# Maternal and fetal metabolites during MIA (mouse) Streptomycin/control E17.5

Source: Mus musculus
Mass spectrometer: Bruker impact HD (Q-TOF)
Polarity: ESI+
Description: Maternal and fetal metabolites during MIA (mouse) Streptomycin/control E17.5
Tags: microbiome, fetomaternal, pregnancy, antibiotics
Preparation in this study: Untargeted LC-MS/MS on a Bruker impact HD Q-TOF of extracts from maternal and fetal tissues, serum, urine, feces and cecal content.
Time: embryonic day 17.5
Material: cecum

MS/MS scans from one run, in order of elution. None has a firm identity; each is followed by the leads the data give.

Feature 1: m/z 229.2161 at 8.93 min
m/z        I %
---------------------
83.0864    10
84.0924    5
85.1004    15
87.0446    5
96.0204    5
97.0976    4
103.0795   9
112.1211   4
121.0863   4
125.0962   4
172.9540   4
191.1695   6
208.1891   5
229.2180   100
Small ions: 87.0446 C4H7O2+. No formula scored well. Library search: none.

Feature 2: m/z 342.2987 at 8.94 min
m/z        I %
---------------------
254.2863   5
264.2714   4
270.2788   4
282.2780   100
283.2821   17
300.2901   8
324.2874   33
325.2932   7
Losses from the precursor: H2O to 324.2874, C2H4O2 to 282.2780. No formula scored well. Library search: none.

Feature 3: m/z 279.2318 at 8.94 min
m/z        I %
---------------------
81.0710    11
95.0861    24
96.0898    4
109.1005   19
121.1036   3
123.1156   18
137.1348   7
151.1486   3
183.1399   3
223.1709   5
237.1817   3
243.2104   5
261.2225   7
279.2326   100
Composition C18H31O2+; not identified further. This scan alone may not settle the call.

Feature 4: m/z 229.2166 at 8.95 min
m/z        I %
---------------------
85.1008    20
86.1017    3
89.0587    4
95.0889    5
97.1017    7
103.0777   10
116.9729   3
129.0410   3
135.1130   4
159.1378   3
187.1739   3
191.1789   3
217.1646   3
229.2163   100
Composition C14H29O2+; not identified further.

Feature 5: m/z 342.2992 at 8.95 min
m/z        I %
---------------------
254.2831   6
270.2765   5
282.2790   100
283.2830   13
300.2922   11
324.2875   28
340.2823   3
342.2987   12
Losses from the precursor: C2H4O2 to 282.2790. Ranked ion formulas (unconfirmed): C20H40NO3+, score 0.50. Top candidate: [M+H]+ of C20H39NO3. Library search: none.

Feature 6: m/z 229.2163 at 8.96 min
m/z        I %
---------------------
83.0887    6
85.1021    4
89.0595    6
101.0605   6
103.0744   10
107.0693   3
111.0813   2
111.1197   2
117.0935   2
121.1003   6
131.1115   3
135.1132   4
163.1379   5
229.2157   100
Ion C14H29O2+, likely [M+H]+ of C14H28O2; structure open.

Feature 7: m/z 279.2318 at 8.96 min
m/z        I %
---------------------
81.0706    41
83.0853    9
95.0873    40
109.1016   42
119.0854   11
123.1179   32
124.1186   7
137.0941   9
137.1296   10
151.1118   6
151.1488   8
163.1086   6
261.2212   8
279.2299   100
Losses from the precursor: H2O to 261.2212. Small ions: 151.1118 C10H15O+, 119.0854 C9H11+, 109.1016 C8H13+, 83.0853 C6H11+. No formula scored well. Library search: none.

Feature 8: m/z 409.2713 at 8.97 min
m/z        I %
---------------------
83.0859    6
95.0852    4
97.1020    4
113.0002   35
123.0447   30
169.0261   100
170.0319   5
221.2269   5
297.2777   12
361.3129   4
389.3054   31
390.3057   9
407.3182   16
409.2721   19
Small ions: 123.0447 C7H7O2+, 83.0859 C6H11+. No formula scored well. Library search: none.

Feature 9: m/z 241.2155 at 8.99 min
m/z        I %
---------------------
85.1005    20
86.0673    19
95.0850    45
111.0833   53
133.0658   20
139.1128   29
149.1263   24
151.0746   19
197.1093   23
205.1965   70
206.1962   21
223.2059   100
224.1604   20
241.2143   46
Ion C15H29O2+, likely [M+H]+ of C15H28O2; structure open.

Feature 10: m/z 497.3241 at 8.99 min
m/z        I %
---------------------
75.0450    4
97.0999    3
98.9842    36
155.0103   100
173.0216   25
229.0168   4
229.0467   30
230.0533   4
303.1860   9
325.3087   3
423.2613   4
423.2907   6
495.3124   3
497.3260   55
Likely the lipid LPG O-18:1 (C24H49O8P, [M+H]+). (p = 0.88).
Assigned peaks: m/z 98.9842 H4O4P+; m/z 155.0103 C3H8O5P+; m/z 173.0216 C3H10O6P+; m/z 229.0467 C6H14O7P+; m/z 497.3260 C24H50O8P+ (precursor)

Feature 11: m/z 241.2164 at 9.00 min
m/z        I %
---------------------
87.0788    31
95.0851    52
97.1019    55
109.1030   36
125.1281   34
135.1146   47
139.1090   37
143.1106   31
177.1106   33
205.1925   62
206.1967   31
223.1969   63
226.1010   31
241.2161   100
Tentative composition C15H29O2+. Much of the strong signal is not assigned to this ion.

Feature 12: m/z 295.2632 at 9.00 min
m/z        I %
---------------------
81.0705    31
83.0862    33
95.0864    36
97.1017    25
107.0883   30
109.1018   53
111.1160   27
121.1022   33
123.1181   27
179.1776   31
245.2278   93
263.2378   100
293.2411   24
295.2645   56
Composition C19H35O2+; not identified further.

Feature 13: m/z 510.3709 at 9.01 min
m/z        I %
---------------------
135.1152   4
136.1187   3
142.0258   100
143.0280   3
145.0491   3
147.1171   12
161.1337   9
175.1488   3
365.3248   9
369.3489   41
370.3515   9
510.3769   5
Likely CC(C)CCCC(C)C1CCC2C3CC=C4CC(OP(=O)(O)OCCN)CCC4(C)C3CCC12C or a close isomer (C29H52NO4P, [M+H]+). Class: Steroids and steroid derivatives. (p = 0.75).
Assigned peaks: m/z 142.0258 C2H9NO4P+; m/z 147.1171 C11H15+; m/z 510.3769 C29H53NO4P+ (precursor)
Possible structures for C29H52NO4P [M+H]+ (probability): CC(C)CCCC(C)C1CCC2C3CC=C4CC(OP(=O)(O)OCCN)CCC4(C)C3CCC12C, p=0.35; other, p=0.65

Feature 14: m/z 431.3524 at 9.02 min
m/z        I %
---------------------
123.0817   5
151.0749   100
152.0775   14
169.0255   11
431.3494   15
Tentative composition C28H47O3+. This scan alone may not settle the call. (p = 0.89).
Assigned peaks: m/z 151.0749 C9H11O2+; m/z 431.3494 C28H47O3+ (precursor)

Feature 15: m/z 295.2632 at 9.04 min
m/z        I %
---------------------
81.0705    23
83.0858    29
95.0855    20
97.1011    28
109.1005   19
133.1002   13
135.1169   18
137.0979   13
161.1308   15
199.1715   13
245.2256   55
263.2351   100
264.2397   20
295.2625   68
Composition C19H35O2+; not identified further. This scan alone may not settle the call.

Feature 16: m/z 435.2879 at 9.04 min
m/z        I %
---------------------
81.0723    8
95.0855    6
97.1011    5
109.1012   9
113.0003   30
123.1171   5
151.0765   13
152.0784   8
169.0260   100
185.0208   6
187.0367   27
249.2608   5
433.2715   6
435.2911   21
Small ions: 109.1012 C8H13+, 95.0855 C7H11+. No formula scored well. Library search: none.

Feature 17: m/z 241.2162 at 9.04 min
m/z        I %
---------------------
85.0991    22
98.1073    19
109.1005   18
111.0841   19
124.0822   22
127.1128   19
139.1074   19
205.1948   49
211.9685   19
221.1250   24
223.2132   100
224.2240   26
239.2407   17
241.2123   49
Ion C15H29O2+, likely [M+H]+ of C15H28O2; structure open. Much of the strong signal is not assigned to this ion.

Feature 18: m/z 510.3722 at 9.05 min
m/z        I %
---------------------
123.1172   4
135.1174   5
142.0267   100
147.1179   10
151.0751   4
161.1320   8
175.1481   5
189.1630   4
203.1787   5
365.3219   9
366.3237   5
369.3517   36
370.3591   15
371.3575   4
Likely CC(C)CCCC(C)C1CCC2C3CC=C4CC(OP(=O)(O)OCCN)CCC4(C)C3CCC12C or a close isomer (C29H52NO4P, [M+H]+). Class: Steroids and steroid derivatives. (p = 0.75).
Assigned peaks: m/z 135.1174 C10H15+; m/z 142.0267 C2H9NO4P+; m/z 147.1179 C11H15+; m/z 161.1320 C12H17+; m/z 175.1481 C13H19+; m/z 189.1630 C14H21+; m/z 203.1787 C15H23+; m/z 369.3517 C27H45+ (C2H8NO4P lost)
Possible structures for C29H52NO4P [M+H]+ (probability): CC(C)CCCC(C)C1CCC2C3CC=C4CC(OP(=O)(O)OCCN)CCC4(C)C3CCC12C, p=0.35; other, p=0.65

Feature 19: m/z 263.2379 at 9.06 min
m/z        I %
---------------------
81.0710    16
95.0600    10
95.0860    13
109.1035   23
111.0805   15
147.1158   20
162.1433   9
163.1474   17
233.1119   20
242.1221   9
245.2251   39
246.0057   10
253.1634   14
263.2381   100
Tentative composition C18H31O+. This scan alone may not settle the call.

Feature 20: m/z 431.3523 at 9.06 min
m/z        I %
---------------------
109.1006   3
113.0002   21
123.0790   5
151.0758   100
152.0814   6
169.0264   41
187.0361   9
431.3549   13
Tentative composition C28H47O3+. This scan alone may not settle the call. (p = 0.89).
Assigned peaks: m/z 151.0758 C9H11O2+; m/z 431.3549 C28H47O3+ (precursor)

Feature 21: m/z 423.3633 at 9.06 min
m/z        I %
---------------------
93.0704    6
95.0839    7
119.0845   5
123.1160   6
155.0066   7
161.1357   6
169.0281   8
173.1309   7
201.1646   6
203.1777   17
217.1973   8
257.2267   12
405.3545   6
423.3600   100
Tentative composition C30H47O+. This scan alone may not settle the call.

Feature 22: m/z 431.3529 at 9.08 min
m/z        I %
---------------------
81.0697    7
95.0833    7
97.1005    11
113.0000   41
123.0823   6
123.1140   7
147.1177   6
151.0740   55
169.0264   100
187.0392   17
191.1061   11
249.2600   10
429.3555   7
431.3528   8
Tentative composition C28H47O3+. This scan alone may not settle the call. Much of the strong signal is not assigned to this ion.

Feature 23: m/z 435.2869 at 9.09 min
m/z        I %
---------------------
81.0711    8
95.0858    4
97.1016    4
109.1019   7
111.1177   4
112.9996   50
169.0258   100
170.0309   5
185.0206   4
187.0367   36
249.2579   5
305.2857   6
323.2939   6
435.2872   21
Ranked ion formulas (unconfirmed): C22H44O6P+, score 0.56. Top candidate: [M+H]+ of C22H43O6P. If C22H44O6P+: main product ions: 323.2939 C21H39O2+, 249.2579 C18H33+, 187.0367 C4H12O6P+, 185.0206 C4H10O6P+, 169.0258 C4H10O5P+, 112.9996 CH6O4P+, 109.1019 C8H13+, 97.1016 C7H13+, 95.0858 C7H11+. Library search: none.

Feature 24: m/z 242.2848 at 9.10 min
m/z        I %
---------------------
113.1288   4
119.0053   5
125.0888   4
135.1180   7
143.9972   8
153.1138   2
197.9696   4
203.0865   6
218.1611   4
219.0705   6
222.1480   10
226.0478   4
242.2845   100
Tentative composition C16H36N+. This scan alone may not settle the call.

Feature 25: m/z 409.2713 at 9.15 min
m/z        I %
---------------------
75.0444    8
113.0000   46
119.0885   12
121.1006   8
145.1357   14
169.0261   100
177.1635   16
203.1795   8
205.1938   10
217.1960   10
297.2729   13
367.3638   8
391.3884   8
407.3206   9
Small ions: 121.1006 C9H13+, 75.0444 C3H7O2+. No formula scored well. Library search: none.

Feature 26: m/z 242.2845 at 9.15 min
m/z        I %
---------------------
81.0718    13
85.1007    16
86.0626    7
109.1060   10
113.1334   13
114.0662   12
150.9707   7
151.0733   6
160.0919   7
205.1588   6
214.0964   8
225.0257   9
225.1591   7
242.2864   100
Small ions: 85.1007 C6H13+. No formula scored well. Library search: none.

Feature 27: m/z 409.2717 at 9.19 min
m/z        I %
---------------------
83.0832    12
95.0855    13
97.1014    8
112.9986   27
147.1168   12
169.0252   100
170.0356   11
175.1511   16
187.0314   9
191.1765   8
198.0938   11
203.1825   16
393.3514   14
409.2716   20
Small ions: 147.1168 C11H15+, 97.1014 C7H13+, 95.0855 C7H11+. No formula scored well. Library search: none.

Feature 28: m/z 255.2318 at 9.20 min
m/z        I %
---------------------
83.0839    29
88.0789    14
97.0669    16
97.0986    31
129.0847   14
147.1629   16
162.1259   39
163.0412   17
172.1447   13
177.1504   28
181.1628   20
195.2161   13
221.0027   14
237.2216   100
A weak lead: FA 16:1, C16H30O2, [M+H]+.

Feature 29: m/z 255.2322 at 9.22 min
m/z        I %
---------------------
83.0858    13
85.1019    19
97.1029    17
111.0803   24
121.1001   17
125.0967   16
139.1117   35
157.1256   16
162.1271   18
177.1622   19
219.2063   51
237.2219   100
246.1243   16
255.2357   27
Composition C16H31O2+; not identified further.
